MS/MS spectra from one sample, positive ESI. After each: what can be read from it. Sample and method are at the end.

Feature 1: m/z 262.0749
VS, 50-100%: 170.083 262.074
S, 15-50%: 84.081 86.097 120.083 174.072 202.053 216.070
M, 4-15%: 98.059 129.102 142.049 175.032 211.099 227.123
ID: Candidate ion formulas, none certain: C10H16NO5S+, score 0.21. Neutral losses: CH2O2 to 216.070, C2H4O2 to 202.053. Small ions: 170.083 C8H12NO3+, 86.097 C5H12N+, 84.081 C5H10N+. Commonly read as 86.097 (leucine or isoleucine immonium), 84.081 (lysine or pipecolate immonium), though other structures fit. Retention time: 258 s.

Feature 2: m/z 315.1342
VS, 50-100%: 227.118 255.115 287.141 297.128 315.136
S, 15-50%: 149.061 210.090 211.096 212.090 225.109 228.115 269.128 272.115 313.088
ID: Likely formula C17H18N2O4 ([M+H]+, ion C17H19N2O4+). Retention time: 292 s.

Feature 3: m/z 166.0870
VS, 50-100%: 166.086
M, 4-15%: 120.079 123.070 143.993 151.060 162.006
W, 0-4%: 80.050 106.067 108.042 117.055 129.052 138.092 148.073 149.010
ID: Best ion formula, uncertain: C9H12NO2+. This scan alone may not settle the call. Retention time: 316 s.

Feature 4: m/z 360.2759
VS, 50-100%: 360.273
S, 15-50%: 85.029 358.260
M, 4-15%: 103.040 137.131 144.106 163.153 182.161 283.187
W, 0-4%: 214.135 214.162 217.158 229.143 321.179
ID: Small ions: 85.029 C4H5O2+. Retention time: 336 s.

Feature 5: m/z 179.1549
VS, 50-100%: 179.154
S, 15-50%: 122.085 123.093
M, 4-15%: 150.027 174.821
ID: Likely formula C11H18N2 ([M+H]+, ion C11H19N2+). Retention time: 385 s.

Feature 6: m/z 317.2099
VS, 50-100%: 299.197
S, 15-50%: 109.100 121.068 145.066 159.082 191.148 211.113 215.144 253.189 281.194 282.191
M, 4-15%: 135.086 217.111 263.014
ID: No confident match or formula. Retention time: 400 s.

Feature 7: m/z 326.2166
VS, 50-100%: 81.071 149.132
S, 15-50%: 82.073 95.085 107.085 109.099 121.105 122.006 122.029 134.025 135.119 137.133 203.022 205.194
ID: Small ions: 137.133 C10H17+, 81.071 C6H9+. Retention time: 416 s.

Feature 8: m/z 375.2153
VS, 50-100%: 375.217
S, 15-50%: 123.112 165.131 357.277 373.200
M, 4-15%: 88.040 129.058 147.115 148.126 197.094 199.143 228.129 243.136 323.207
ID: Best ion formula, uncertain: C20H32NaO5+. Retention time: 420 s.

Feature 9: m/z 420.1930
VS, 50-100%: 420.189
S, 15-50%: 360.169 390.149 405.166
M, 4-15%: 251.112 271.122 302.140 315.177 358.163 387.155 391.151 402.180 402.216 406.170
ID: Unknown. Retention time: 426 s.

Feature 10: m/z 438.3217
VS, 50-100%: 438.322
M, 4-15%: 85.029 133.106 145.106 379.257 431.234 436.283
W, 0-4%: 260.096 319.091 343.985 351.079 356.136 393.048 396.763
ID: Small ions: 85.029 C4H5O2+. Retention time: 444 s.

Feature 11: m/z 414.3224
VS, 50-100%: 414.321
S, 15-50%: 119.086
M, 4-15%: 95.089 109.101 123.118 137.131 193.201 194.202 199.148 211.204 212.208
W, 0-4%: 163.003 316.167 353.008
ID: Small ions: 123.118 C9H15+, 119.086 C9H11+, 109.101 C8H13+. Retention time: 445 s.

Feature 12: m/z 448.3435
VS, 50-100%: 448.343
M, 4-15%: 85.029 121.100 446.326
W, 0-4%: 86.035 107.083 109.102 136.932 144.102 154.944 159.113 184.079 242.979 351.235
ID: Best ion formula, uncertain: C27H46NO4+. Retention time: 490 s.

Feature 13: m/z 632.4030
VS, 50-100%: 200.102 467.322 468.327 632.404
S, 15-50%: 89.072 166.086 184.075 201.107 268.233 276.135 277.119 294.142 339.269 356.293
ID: Best ion formula, uncertain: C33H54N5O7+. Estimated probability 0.71. Retention time: 490 s.
Assigned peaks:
- 89.072 = C3H9N2O+
- 166.086 = C9H12NO2+
- 184.075 = C10H8N4+•
- 276.135 = C14H18N3O3+
- 277.119 = C14H17N2O4+
- 294.142 = C9H20N5O6+
- 356.293 = C19H38N3O3+
- 632.404 = precursor
Ranked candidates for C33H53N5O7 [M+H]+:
- CCCCCCCCCCCCCC(=O)NCC(=O)NC(C)C(=O)NC(CCC(N)=O)C(=O)NC(Cc1ccccc1)C(=O)O, p=0.32
- other, p=0.68

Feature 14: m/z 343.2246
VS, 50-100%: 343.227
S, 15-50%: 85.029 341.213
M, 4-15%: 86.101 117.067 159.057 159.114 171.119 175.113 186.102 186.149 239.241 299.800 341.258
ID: Small ions: 159.114 C7H15N2O2+, 117.067 C4H9N2O2+, 85.029 C4H5O2+. Retention time: 513 s.

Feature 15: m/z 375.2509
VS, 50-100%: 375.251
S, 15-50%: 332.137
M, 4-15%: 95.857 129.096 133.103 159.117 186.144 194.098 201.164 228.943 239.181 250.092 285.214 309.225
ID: Small ions: 159.117 C12H15+. Retention time: 547 s.

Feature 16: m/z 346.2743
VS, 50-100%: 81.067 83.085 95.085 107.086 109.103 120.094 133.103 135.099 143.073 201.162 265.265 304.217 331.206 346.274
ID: Best ion formula, uncertain: C22H36NO2+. Some main peaks are unassigned, so the spectrum may be mixed. Retention time: 604 s.

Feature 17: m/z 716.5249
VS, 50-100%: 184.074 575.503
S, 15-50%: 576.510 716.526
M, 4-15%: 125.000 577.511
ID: Composition C39H75NO8P+; not identified further. This scan alone may not settle the call. Estimated probability 0.98. Retention time: 677 s.
Assigned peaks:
- 125.000 = C2H6O4P+
- 184.074 = C5H15NO4P+
- 716.526 = precursor

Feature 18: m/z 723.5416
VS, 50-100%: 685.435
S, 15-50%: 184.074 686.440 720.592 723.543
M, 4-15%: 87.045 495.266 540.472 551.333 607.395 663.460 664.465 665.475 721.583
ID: Best ion formula, uncertain: C39H77N2NaO6P+. Some main peaks are unassigned, so the spectrum may be mixed. Retention time: 729 s.

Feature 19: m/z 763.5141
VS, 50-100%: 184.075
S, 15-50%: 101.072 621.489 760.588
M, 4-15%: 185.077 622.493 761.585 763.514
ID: Best ion formula, uncertain: C43H73NO8P+. The selected precursor is its M+1 isotope peak. Estimated probability 0.82. Retention time: 738 s.

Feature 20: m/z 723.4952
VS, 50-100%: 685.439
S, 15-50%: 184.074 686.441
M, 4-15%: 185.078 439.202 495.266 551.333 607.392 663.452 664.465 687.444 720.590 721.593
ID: Best ion formula, uncertain: C39H73NaO8P+. Another ion of the same compound would help confirm this. Some main peaks are unassigned, so the spectrum may be mixed. Retention time: 740 s.

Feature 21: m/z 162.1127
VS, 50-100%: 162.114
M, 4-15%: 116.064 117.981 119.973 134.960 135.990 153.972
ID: Best ion formula, uncertain: C7H16NO3+. Retention time: 777 s.

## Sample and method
Organism: Mus musculus
Instrument: maXis
Preparation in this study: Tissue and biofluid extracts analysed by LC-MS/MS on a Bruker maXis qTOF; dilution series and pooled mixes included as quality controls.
Sample metadata: treatment: poly I:C, no Streptococcus; material: placenta
Title: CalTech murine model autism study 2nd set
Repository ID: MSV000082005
